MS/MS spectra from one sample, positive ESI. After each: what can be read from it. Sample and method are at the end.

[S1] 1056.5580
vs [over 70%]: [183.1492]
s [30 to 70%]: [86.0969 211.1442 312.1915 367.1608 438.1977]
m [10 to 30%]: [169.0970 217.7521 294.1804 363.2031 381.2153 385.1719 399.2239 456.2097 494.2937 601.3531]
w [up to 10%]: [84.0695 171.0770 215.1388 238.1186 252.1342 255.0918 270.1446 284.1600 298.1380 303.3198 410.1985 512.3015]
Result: Low-mass fragments fit 171.0770 C7H11N2O3+, 86.0969 C5H12N+. Observed at 357 s.

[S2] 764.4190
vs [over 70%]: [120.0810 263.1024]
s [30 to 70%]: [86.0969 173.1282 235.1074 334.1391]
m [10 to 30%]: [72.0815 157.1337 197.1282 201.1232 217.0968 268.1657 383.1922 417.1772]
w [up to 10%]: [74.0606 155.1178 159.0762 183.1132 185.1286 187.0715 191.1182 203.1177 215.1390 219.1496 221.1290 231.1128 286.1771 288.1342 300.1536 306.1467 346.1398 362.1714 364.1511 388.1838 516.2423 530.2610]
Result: Low-mass fragments fit 157.1337 C8H17N2O+, 155.1178 C8H15N2O+, 120.0810 C8H10N+, 86.0969 C5H12N+, 74.0606 C3H8NO+. Observed at 360 s.

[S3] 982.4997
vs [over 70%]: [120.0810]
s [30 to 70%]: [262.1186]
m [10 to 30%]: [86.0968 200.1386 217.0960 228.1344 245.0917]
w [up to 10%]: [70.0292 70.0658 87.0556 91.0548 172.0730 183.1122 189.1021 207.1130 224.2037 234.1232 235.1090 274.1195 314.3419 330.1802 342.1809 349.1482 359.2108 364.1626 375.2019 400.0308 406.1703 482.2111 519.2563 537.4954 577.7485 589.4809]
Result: Low-mass fragments fit 120.0810 C8H10N+, 87.0556 C3H7N2O+, 86.0968 C5H12N+. Observed at 399 s.

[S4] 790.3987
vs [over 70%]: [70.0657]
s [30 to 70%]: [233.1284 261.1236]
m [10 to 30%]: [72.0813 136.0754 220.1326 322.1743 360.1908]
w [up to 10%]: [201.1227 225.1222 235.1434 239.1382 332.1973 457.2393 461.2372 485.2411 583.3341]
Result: Low-mass fragments fit 72.0813 C4H10N+, 70.0657 C4H8N+. Observed at 367 s.

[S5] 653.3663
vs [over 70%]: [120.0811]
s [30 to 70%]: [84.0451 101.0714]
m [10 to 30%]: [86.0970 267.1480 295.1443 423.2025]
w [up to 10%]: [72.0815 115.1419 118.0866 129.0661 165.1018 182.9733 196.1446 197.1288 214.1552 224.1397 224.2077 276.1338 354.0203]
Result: Ion C34H49N6O7+, likely [M+H]+ of C34H48N6O7; structure open. Observed at 375 s.
Fragment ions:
- 295.1443 = C18H19N2O2+
- 224.1397 = C11H18N3O2+
- 214.1552 = C10H20N3O2+
- 197.1288 = C10H17N2O2+
- 196.1446 = C10H18N3O+
- 165.1018 = C9H13N2O+
- 129.0661 = C5H9N2O2+
- 120.0811 = C8H10N+
- 118.0866 = C5H12NO2+
- 101.0714 = C4H9N2O+
- 86.0970 = C5H12N+
- 84.0451 = C4H6NO+
- 72.0815 = C4H10N+
Possible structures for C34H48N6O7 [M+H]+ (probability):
- CC(C)CC(NC(=O)C(CCC(N)=O)NC(=O)C(Cc1ccccc1)NC(=O)C(N)Cc1ccccc1)C(=O)NC(C(=O)O)C(C)C (in silico) (0.11)
- not listed (0.89)

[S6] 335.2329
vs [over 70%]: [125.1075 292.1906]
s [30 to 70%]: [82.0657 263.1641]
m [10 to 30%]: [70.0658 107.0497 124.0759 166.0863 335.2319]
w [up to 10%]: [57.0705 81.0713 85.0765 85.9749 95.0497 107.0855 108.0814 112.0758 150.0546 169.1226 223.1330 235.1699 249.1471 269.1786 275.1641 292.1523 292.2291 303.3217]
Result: Ion C19H31N2O3+, likely [M+H]+ of C19H30N2O3; structure open. Observed at 377 s.
Fragment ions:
- 335.2319 = C19H31N2O3+ (precursor)
- 292.1906 = C17H26NO3+ loss of C2H5N
- 275.1641 = C17H23O3+ loss of C2H8N2
- 263.1641 = C16H23O3+ loss of C3H8N2
- 235.1699 = C15H23O2+ loss of C4H8N2O
- 223.1330 = C13H19O3+ loss of C6H12N2
- 169.1226 = C10H17O2+ loss of C9H14N2O
- 166.0863 = C9H12NO2+ loss of C10H19NO
- 125.1075 = C7H13N2+
- 124.0759 = C7H10NO+
- 108.0814 = C7H10N+
- 107.0497 = C7H7O+
- 82.0657 = C5H8N+
- 70.0658 = C4H8N+
- 57.0705 = C4H9+

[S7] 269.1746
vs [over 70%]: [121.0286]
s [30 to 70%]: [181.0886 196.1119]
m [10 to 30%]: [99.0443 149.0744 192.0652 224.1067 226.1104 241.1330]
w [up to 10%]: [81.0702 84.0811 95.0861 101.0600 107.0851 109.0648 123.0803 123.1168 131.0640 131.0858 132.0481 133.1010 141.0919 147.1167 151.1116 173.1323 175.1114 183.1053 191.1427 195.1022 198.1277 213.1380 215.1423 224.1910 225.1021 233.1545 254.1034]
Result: Best ion formula, uncertain: C15H25O4+. Some main peaks are unassigned, so the spectrum may be mixed. Observed at 371 s.

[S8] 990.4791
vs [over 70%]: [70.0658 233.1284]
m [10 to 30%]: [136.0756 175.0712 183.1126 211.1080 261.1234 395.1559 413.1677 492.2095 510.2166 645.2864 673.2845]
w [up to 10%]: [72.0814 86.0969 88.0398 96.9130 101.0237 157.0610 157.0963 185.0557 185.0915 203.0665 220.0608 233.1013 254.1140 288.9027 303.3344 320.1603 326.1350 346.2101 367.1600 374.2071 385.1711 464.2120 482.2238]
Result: Low-mass fragments fit 136.0756 C8H10NO+, 86.0969 C5H12N+, 72.0814 C4H10N+, 70.0658 C4H8N+. Observed at 355 s.

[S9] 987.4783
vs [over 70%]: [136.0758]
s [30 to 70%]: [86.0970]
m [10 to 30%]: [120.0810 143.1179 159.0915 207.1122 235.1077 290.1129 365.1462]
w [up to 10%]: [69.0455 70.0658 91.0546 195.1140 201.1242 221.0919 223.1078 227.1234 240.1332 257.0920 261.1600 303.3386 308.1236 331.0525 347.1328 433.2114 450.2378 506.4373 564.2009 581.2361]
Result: Low-mass fragments fit 143.1179 C7H15N2O+, 136.0758 C8H10NO+, 120.0810 C8H10N+, 91.0546 C7H7+, 86.0970 C5H12N+. Observed at 372 s.

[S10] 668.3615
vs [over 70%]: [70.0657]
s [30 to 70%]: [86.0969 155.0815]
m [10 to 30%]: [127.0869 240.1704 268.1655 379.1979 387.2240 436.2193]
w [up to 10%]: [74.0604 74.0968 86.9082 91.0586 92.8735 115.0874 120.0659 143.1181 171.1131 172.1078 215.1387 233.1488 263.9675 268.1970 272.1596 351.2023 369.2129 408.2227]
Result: Best ion formula, uncertain: C30H50N7O10+. Observed at 363 s.
Fragment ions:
- 268.1655 = C13H22N3O3+
- 240.1704 = C12H22N3O2+
- 155.0815 = C7H11N2O2+
- 143.1181 = C7H15N2O+
- 127.0869 = C6H11N2O+
- 86.0969 = C5H12N+
- 70.0657 = C4H8N+

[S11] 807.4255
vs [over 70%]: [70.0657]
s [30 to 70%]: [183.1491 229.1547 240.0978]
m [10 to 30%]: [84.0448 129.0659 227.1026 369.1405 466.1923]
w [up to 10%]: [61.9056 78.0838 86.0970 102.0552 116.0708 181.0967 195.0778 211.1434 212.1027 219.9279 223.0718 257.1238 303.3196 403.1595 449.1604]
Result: Low-mass fragments fit 129.0659 C5H9N2O2+, 102.0552 C4H8NO2+, 86.0970 C5H12N+, 84.0448 C4H6NO+, 70.0657 C4H8N+. Observed at 377 s.

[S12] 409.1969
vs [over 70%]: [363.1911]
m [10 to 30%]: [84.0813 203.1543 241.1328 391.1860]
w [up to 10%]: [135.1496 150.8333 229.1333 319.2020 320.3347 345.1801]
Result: Ion C20H29N2O7+, likely [M+H]+ of C20H28N2O7; structure open. Observed at 394 s.

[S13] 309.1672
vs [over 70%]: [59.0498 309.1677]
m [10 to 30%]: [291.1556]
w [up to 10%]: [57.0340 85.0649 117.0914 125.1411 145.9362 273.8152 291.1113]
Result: Best ion formula, uncertain: C15H26NaO5+. The call may need more than this one scan. Observed at 374 s.
Fragment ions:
- 309.1677 = C15H26NaO5+ (precursor)
- 117.0914 = C6H13O2+ loss of C9H13NaO3
- 85.0649 = C5H9O+
- 59.0498 = C3H7O+
- 57.0340 = C3H5O+

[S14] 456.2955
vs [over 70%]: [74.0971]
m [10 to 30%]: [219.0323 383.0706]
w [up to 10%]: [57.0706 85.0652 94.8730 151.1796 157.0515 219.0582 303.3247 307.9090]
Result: Low-mass fragments fit 157.0515 C8H5N4+, 85.0652 C5H9O+, 74.0971 C4H12N+. Observed at 381 s.

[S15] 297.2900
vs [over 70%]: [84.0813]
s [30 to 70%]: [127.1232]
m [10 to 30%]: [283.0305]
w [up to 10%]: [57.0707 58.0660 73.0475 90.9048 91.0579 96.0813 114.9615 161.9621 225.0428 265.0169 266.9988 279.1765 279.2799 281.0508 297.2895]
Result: Ion C18H37N2O+, likely [M+H]+ of C18H36N2O; structure open. Observed at 400 s.
Fragment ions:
- 297.2895 = C18H37N2O+ (precursor)
- 127.1232 = C7H15N2+ loss of C11H22O
- 84.0813 = C5H10N+

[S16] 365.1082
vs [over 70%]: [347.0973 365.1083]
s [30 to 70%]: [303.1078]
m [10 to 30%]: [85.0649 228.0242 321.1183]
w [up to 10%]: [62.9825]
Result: Best ion formula, uncertain: C16H17F3N2NaO3+. Another ion of the same compound would help confirm this. Observed at 379 s.

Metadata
Species: Synechococcus elongatus PCC 7942
Instrument: Q Exactive HF
Extract: solid phase extraction
Setting: shaking flask culture
Material: culture supernatant
Project: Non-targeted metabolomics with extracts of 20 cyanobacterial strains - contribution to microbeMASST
Tags: Cyanobacteria, Non-targeted metabolomics
